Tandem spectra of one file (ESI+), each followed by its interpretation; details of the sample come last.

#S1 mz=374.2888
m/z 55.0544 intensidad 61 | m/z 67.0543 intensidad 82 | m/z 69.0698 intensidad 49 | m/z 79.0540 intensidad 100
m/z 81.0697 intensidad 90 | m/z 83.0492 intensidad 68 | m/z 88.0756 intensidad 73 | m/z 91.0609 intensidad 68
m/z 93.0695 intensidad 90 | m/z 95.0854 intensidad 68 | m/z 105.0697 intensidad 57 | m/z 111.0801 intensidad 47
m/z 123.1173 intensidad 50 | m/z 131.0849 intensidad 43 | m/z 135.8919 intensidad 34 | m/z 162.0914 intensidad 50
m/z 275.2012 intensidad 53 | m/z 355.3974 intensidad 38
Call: Ion formula probably C20H40NO5+. tR 5.3 min.

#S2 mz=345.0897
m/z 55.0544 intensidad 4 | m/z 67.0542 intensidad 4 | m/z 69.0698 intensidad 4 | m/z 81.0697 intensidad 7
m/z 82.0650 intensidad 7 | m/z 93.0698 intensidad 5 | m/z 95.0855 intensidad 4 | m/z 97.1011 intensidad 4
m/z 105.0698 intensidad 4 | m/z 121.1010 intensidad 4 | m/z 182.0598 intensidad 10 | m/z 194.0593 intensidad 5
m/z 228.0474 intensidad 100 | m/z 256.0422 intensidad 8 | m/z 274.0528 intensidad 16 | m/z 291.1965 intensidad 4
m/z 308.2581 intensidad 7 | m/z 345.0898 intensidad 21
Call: C17H17N2O4S+; most likely C17H16N2O4S as [M+H]+. No structure assigned. tR 5.3 min.

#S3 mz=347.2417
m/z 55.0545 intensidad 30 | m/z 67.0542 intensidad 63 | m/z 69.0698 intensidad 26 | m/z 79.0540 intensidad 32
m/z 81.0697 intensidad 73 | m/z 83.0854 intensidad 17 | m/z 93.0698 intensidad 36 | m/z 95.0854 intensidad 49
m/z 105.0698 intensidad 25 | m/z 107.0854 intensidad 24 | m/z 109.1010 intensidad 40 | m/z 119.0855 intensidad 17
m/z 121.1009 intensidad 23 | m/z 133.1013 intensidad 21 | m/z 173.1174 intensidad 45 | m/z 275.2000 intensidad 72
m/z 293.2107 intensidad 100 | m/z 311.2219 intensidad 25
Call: Neutral losses: 2 H2O to 311.2219, 3 H2O to 293.2107. C18H35O6+; most likely C18H34O6 as [M+H]+. No structure assigned. Class: Fatty Acyls. tR 5.3 min.
Possible structures for C18H34O6 [M+H]+ (probability): Phloionic acid, O=C(O)CCCCCCCC(O)C(O)CCCCCCCC(=O)O 0.30 | 13-(2,3-dihydroxycyclopentyl)-6,7-dihydroxytridecanoic acid, O=C(O)CCCCC(O)C(O)CCCCCCC1CCC(O)C1O 0.04 | not listed 0.66

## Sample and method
Source: Mus musculus
Acquired on: Q Exactive
Run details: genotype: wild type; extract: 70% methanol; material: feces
Data set: BAAT knockout mouse metabolome
